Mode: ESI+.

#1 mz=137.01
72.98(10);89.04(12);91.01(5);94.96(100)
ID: Ion C4H9OS2+, likely [M+H]+ of C4H8OS2; structure open. RT 23.1 min. CE 35.
Ranked candidates for C4H8OS2 [M+H]+: Proxan, CC(C)OC(=S)S (41%) | something else (59%)

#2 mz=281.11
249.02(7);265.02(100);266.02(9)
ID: Best ion formula, uncertain: C17H17N2S+. A better scan would help confirm this. RT 26.2 min. CE 35.

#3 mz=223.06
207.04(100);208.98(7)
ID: Reads as siloxane background ion. A better scan would help confirm this. RT 26.8 min. CE 35.

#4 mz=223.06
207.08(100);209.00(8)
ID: Reads as siloxane background ion. A better scan would help confirm this. RT 26.9 min. CE 35.

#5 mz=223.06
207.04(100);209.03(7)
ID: Reads as siloxane background ion. A better scan would help confirm this. RT 26.9 min. CE 35.

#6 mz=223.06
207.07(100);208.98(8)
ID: Reads as siloxane background ion. A better scan would help confirm this. RT 26.9 min. CE 35.

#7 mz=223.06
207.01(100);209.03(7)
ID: Reads as siloxane background ion. A better scan would help confirm this. RT 27.0 min. CE 35.

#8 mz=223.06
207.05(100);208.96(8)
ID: Reads as siloxane background ion. A better scan would help confirm this. RT 27.1 min. CE 35.

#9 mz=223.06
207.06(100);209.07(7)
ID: Reads as siloxane background ion. A better scan would help confirm this. RT 27.2 min. CE 35.

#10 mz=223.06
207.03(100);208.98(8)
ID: Reads as siloxane background ion. A better scan would help confirm this. RT 27.2 min. CE 35.

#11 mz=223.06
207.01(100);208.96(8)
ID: Reads as siloxane background ion. A better scan would help confirm this. RT 27.3 min. CE 35.

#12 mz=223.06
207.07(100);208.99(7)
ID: Reads as siloxane background ion. A better scan would help confirm this. RT 27.3 min. CE 35.

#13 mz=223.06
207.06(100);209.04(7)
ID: Reads as siloxane background ion. A better scan would help confirm this. RT 27.3 min. CE 35.

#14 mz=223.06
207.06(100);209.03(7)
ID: Reads as siloxane background ion. A better scan would help confirm this. RT 27.4 min. CE 35.

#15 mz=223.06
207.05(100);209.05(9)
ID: Reads as siloxane background ion. A better scan would help confirm this. The spectrum may be mixed. RT 27.5 min. CE 35.

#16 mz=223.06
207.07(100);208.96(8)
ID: Reads as siloxane background ion. A better scan would help confirm this. RT 27.5 min. CE 35.

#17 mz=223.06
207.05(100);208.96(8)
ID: Reads as siloxane background ion. A better scan would help confirm this. RT 28.7 min. CE 35.

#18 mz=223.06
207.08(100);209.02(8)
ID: Reads as siloxane background ion. A better scan would help confirm this. The spectrum may be mixed. RT 28.8 min. CE 35.

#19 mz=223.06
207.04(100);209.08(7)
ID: Reads as siloxane background ion. A better scan would help confirm this. RT 28.8 min. CE 35.

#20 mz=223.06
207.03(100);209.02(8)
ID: Reads as siloxane background ion. A better scan would help confirm this. RT 28.8 min. CE 35.

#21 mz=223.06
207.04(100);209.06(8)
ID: Reads as siloxane background ion. A better scan would help confirm this. RT 28.9 min. CE 35.

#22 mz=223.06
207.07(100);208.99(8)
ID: Reads as siloxane background ion. A better scan would help confirm this. RT 28.9 min. CE 35.

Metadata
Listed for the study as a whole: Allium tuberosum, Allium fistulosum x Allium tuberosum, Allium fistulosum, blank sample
Mass spectrometer: LTQ-FT (Thermo Fisher Scientific)
Sample metadata: cultivar: Kinumidori; organism: Allium tuberosum; tissue: leaf
Project: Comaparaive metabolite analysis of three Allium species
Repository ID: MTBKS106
